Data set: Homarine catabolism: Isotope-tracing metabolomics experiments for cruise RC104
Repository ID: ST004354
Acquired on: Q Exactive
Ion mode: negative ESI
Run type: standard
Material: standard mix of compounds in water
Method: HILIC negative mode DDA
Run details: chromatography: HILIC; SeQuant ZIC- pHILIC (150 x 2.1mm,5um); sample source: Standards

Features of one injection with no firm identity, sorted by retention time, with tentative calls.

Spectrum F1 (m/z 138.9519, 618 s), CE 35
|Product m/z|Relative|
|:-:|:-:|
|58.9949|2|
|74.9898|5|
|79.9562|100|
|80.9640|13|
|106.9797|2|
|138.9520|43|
Reads as inorganic or metal-containing ion.

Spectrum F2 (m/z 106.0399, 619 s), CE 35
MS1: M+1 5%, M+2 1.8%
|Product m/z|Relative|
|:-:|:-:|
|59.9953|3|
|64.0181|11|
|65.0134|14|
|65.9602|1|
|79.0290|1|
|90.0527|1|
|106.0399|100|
Fragments with one fitting formula: 79.0290 C4H3N2-, 64.0181 C4H2N-. No formula scored well. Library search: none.

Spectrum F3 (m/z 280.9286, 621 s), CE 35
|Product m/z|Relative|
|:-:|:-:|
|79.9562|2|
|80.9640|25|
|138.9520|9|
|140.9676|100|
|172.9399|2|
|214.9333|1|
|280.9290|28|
Reads as inorganic or metal-containing ion.
